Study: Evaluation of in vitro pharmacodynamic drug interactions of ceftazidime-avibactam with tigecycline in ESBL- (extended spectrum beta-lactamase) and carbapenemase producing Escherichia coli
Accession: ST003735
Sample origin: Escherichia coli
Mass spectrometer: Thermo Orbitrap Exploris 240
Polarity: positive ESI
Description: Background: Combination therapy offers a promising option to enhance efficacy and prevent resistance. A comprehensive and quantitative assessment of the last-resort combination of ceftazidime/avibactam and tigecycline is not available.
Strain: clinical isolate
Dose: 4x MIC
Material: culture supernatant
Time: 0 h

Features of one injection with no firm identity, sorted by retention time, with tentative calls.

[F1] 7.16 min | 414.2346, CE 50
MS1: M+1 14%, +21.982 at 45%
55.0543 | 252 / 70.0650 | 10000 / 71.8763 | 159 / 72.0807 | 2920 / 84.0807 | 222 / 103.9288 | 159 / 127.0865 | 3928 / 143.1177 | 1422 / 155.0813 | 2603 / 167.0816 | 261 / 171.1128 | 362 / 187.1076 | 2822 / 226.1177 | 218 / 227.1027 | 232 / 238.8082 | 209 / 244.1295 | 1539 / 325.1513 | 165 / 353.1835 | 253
Tentatively CC(N)C(=O)NC(C(=O)NCC(=O)N1CCCC1C(=O)NC(C)C(=O)O)C(C)C or a related isomer (C18H31N5O6, [M+H]+). (p = 0.51).
Structure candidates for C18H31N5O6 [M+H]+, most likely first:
  CC(N)C(=O)NC(C(=O)NCC(=O)N1CCCC1C(=O)NC(C)C(=O)O)C(C)C 0.39
  CC(NC(=O)C1CCCN1C(=O)CNC(=O)C(C)NC(=O)C(N)C(C)C)C(=O)O (in silico) 0.03
  something else 0.58
Annotated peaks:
  m/z 70.0650 C4H8N+
  m/z 72.0807 C4H10N+
  m/z 127.0865 C6H11N2O+
  m/z 143.1177 C7H15N2O+
  m/z 155.0813 C7H11N2O2+
  m/z 187.1076 C8H15N2O3+
  m/z 244.1295 C10H18N3O4+

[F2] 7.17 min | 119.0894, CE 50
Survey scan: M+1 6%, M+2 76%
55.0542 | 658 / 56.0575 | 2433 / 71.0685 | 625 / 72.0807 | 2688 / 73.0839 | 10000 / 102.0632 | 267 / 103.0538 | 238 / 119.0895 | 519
Precursor loses CH2O2 to 73.0839. Formula: undetermined. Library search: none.

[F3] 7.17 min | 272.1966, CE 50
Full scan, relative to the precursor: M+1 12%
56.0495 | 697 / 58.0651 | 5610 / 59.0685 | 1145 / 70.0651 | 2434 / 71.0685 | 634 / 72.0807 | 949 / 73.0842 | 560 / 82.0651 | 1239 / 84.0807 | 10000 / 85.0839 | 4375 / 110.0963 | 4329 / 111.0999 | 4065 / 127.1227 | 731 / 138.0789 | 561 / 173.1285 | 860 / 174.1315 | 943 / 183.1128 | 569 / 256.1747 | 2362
Likely formula C13H25N3O3 ([M+H]+, ion C13H26N3O3+). A better scan would help confirm this. (p = 0.82).
Annotated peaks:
  m/z 56.0495 C3H6N+
  m/z 58.0651 C3H8N+
  m/z 70.0651 C4H8N+
  m/z 72.0807 C4H10N+
  m/z 82.0651 C5H8N+
  m/z 84.0807 C5H10N+
  m/z 110.0963 C7H12N+
  m/z 127.1227 C7H15N2+
  m/z 173.1285 C8H17N2O2+
  m/z 183.1128 C9H15N2O2+
